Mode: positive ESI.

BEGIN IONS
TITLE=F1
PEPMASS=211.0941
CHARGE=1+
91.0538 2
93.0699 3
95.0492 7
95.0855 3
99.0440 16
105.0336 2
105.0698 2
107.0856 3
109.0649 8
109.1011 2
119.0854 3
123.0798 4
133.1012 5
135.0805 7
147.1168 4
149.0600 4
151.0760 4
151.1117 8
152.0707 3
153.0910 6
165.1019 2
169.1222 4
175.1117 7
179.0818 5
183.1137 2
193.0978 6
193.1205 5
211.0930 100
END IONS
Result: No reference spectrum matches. Formula: undetermined. Low-mass fragments fit 165.1019 C9H13N2O+, 152.0707 C8H10NO2+, 109.1011 C8H13+, 99.0440 C5H7O2+, 95.0855 C7H11+, 91.0538 C7H7+. It comes off at 68 s.

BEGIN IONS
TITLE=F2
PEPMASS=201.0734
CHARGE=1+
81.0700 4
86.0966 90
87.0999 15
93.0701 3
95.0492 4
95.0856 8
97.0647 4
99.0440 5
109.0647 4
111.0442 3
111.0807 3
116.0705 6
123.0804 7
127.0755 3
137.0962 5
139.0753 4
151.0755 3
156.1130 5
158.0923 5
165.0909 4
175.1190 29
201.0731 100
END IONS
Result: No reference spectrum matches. Formula: undetermined. It comes off at 71 s.

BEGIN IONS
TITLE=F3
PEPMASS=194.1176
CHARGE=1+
86.0966 1 C5H12N+
88.0217 1
107.0492 1 C7H7O+ (C4H9NO lost)
120.0808 1
121.9894 9
124.0507 1
127.0389 1
134.0962 1
135.0440 20 C8H7O2+ (C3H9N lost)
136.0756 1
141.9696 1
148.0751 2 C9H10NO+ (C2H6O lost)
148.1123 1 C10H14N+ (CH2O2 lost)
164.0707 4 C9H10NO2+ (C2H6 lost)
166.0866 1 C9H12NO2+ (C2H4 lost)
170.9735 1
176.0696 2
176.1064 5 C11H14NO+ (H2O lost)
179.0940 19 C10H13NO2+•
194.1178 100 precursor
END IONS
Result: C11H16NO2+; most likely C11H15NO2 as [M+H]+. No structure assigned. It comes off at 73 s.

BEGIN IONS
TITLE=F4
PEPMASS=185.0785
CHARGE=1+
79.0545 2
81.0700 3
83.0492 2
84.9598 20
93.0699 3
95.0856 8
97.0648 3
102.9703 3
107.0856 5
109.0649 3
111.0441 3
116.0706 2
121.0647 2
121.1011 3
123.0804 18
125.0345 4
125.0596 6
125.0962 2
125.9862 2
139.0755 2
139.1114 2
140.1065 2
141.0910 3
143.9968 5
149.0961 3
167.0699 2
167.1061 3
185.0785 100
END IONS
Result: Ion formula probably C7H14NaO4+. This spectrum alone may not be enough to confirm it. It comes off at 75 s.

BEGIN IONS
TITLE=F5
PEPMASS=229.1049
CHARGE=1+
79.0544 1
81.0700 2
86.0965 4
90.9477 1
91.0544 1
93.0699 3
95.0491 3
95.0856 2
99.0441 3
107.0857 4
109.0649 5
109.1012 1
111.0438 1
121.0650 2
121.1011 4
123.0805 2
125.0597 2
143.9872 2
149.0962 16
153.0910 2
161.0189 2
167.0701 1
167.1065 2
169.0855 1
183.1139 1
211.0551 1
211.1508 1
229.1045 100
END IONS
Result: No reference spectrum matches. Formula: undetermined. Low-mass fragments fit 111.0438 C6H7O2+, 93.0699 C7H9+, 91.0544 C7H7+, 86.0965 C5H12N+, 79.0544 C6H7+. Commonly read as 86.0965 (leucine or isoleucine immonium), though other structures fit. It comes off at 77 s.

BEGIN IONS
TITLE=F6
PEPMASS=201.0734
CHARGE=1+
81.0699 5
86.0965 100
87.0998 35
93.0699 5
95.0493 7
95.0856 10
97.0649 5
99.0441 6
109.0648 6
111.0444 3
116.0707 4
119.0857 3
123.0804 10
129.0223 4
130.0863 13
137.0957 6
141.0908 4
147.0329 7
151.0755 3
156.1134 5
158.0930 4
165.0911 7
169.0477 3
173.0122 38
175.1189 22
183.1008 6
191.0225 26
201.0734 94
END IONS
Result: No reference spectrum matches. Formula: undetermined. It comes off at 77 s.

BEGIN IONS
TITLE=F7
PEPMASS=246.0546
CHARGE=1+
88.0394 2
94.0287 2
95.0604 19 C5H7N2+
97.0761 5 C5H9N2+
109.0761 4 C6H9N2+
111.0553 14 C5H7N2O+
135.0792 3
138.1026 31 C7H12N3+
152.0818 7 C7H10N3O+ (CH2O3S lost)
159.0223 2
200.0488 58 C7H10N3O2S+ (CH2O2 lost)
218.0597 4 C7H12N3O3S+ (CO lost)
246.0544 100 precursor
END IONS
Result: Ion formula probably C8H12N3O4S+. A better scan would help confirm this. It comes off at 79 s.

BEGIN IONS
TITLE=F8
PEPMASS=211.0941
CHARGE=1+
88.0395 9
93.0701 5 C7H9+
95.0493 9 C6H7O+
95.0857 7 C7H11+
97.0646 3 C6H9O+
99.0441 24 C5H7O2+
105.0333 3 C7H5O+
105.0699 4 C8H9+
107.0858 5 C8H11+
109.0648 12 C7H9O+
109.1010 4 C8H13+
119.0856 4 C9H11+ (H5NaO4 lost)
123.0806 5
133.1013 5
135.0806 10 C9H11O+ (H5NaO3 lost)
147.0800 3
147.1164 7
149.0600 5
151.0749 8 C9H11O2+ (H5NaO2 lost)
151.1118 12
153.0909 9 C9H13O2+ (H3NaO2 lost)
165.0903 3
165.1267 3
169.1223 7
175.1119 11
193.0984 6
193.1220 8
211.0935 100 precursor
END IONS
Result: C9H16NaO4+; most likely C9H16O4 as [M+Na]+. No structure assigned. It comes off at 82 s.

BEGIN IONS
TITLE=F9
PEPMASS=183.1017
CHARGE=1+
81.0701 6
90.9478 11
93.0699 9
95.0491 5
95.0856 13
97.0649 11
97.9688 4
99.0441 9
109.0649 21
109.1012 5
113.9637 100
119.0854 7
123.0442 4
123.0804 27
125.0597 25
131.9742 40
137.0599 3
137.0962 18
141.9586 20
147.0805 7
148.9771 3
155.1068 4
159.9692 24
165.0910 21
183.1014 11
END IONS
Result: C10H15O3+; most likely C10H14O3 as [M+H]+. No structure assigned. Some main peaks are unassigned, so the spectrum may be mixed. It comes off at 83 s.

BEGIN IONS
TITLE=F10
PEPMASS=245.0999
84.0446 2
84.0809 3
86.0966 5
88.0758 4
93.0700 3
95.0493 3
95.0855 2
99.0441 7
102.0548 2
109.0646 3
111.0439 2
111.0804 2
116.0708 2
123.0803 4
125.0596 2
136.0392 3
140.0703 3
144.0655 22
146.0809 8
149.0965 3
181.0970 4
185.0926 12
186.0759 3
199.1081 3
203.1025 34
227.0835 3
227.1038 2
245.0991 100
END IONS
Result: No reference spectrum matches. Formula: undetermined. Low-mass fragments fit 140.0703 C7H10NO2+, 125.0596 C7H9O2+, 116.0708 C5H10NO2+, 111.0439 C6H7O2+, 109.0646 C7H9O+, 102.0548 C4H8NO2+, 95.0855 C7H11+, 95.0493 C6H7O+, 93.0700 C7H9+, 88.0758 C4H10NO+, 86.0966 C5H12N+, 84.0809 C5H10N+, 84.0446 C4H6NO+. Commonly read as 86.0966 (leucine or isoleucine immonium), though other structures fit. It comes off at 84 s.

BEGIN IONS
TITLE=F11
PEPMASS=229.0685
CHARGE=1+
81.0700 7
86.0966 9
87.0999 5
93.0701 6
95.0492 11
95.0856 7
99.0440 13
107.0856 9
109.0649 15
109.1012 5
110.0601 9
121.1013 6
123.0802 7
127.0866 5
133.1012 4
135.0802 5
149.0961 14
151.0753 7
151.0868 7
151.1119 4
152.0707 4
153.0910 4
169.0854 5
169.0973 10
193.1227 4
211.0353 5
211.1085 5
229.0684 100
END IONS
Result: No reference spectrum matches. Formula: undetermined. Low-mass fragments fit 152.0707 C8H10NO2+, 110.0601 C6H8NO+, 99.0440 C5H7O2+. It comes off at 84 s.

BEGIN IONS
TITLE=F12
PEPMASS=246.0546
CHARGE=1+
86.0965 3 C5H12N+
88.0394 2
94.0289 2
95.0604 17 C5H7N2+
97.0760 4 C5H9N2+
109.0761 4 C6H9N2+
111.0553 13 C5H7N2O+
135.0794 3
136.0865 2
138.1026 27 C7H12N3+
152.0819 5 C7H10N3O+ (CH2O3S lost)
159.0223 2 C5H7N2O2S+ (C3H5NO2 lost)
200.0488 55 C7H10N3O2S+ (CH2O2 lost)
218.0596 3 C7H12N3O3S+ (CO lost)
246.0544 100 precursor
END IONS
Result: Ion formula probably C8H12N3O4S+. A better scan would help confirm this. It comes off at 85 s.

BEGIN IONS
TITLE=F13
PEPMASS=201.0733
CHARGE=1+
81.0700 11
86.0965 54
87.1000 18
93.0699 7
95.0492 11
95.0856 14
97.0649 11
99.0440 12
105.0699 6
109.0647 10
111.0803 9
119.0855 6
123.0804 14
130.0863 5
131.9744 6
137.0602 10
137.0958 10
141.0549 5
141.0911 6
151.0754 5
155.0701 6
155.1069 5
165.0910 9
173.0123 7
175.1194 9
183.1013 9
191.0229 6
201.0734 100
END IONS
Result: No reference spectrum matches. Formula: undetermined. It comes off at 87 s.

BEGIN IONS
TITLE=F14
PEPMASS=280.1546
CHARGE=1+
87.0445 1 C4H7O2+
97.0652 1 C6H9O+
99.0444 1 C5H7O2+
111.0444 1 C6H7O2+
111.0802 1 C7H11O+
113.0600 1 C6H9O2+
123.0438 1 C7H7O2+
123.0796 1
138.0914 1 C8H12NO+
149.0233 2 C8H5O3+
150.0269 3
159.0650 1 C7H11O4+
176.1068 1 C11H14NO+
181.0975 1
183.1017 1 C10H15O3+ (C5H7NO lost)
194.1178 2 C11H16NO2+ (C4H6O2 lost)
206.1181 1 C12H16NO2+ (C3H6O2 lost)
216.1379 2 C14H18NO+ (CH2O2 + H2O lost)
218.1174 1 C13H16NO2+ (C2H6O2 lost)
220.0974 1 C12H14NO3+ (C3H8O lost)
220.1340 1 C13H18NO2+ (C2H4O2 lost)
234.0750 1
234.1491 1 C14H20NO2+ (CH2O2 lost)
262.1089 2
262.1224 1
262.1435 3 C15H20NO3+ (H2O lost)
263.1033 1
280.1549 100 precursor
END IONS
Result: Composition C15H22NO4+; not identified further. It comes off at 87 s.

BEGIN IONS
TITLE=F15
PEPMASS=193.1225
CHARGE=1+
85.0645 2 C5H9O+
91.0541 3 C7H7+
93.0699 3 C7H9+
97.0643 2 C6H9O+ (C6H8O lost)
99.0437 2 C5H7O2+ (C7H10 lost)
105.0701 3 C8H9+ (C4H8O2 lost)
107.0850 2 C8H11+ (C4H6O2 lost)
107.9594 2
109.0644 2 C7H9O+ (C5H8O lost)
110.0598 2
119.0856 3 C9H11+ (C3H6O2 lost)
123.0799 2
133.1011 5 C10H13+ (C2H4O2 lost)
135.0804 18 C9H11O+ (C3H6O lost)
136.0884 12 C9H12O+•
137.0704 2
139.0051 2
147.0797 3 C10H11O+ (C2H6O lost)
147.1167 3 C11H15+ (CH2O2 lost)
148.9734 5
151.0747 2 C9H11O2+ (C3H6 lost)
151.1116 3 C10H15O+ (C2H2O lost)
174.9526 20
175.0746 7
175.1108 4 C12H15O+ (H2O lost)
176.1074 3
178.0981 2 C11H14O2+•
193.1213 100 precursor
END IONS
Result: Composition C12H17O2+; not identified further. It comes off at 88 s.

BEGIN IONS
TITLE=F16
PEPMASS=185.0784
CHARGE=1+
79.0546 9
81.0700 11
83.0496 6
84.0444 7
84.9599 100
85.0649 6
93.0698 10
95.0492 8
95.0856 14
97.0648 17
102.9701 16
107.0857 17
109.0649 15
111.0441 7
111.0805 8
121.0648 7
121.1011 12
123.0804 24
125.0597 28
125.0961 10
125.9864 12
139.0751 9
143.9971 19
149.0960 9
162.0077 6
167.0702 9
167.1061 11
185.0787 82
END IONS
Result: Ion formula probably C7H14NaO4+. This spectrum alone may not be enough to confirm it. Some main peaks are unassigned, so the spectrum may be mixed. It comes off at 89 s.

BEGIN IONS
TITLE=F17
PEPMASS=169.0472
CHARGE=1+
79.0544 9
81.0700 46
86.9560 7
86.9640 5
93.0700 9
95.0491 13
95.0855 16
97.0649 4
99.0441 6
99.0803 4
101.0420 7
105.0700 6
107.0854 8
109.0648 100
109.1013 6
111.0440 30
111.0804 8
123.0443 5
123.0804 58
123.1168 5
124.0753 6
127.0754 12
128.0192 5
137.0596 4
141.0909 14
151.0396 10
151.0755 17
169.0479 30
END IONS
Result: Ion formula probably C6H10NaO4+. Some main peaks are unassigned, so the spectrum may be mixed. It comes off at 89 s.

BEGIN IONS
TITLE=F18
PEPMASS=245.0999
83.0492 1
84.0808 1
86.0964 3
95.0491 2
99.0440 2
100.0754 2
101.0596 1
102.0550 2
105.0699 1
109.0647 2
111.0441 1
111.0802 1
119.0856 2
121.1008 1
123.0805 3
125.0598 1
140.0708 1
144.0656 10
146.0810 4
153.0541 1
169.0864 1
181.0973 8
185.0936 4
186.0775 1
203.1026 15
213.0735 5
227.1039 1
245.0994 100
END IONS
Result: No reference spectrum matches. Formula: undetermined. Neutral losses: CH4O to 213.0735. Low-mass fragments fit 153.0541 C8H9O3+, 140.0708 C7H10NO2+, 119.0856 C9H11+, 111.0802 C7H11O+, 109.0647 C7H9O+, 105.0699 C8H9+, 102.0550 C4H8NO2+, 101.0596 C5H9O2+, 100.0754 C5H10NO+, 95.0491 C6H7O+, 86.0964 C5H12N+, 84.0808 C5H10N+, 83.0492 C5H7O+. Commonly read as 86.0964 (leucine or isoleucine immonium), though other structures fit. It comes off at 90 s.

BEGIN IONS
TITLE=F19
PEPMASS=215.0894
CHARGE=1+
81.0701 3
86.0965 6
93.0102 18
95.0493 5 C6H7O+
95.0854 4 C7H11+
99.0442 3
109.0649 5 C7H9O+
116.0706 12
123.0804 90
127.0502 4
137.0602 3
151.0747 4
215.0878 100 precursor
END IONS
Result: Ion formula probably C8H16NaO5+. This spectrum alone may not be enough to confirm it. It comes off at 90 s.

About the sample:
Source given for the study: environmental samples
MS platform: Q Exactive
Preparation in this study: DOM solid-phase extracted on PPL cartridges, eluted with methanol; LC-MS on Q Exactive.
Study design: Non-targeted metabolomics of dissolved organic matter extracted from seawater of a Patagonian fjord. Samples were taken at several stations and depths.
This injection: extract: PPL solid-phase extraction, methanol; material: seawater dissolved organic matter (PPL extract); setting: water depth 12 m
Data set: DOM - Patagonia Fjord
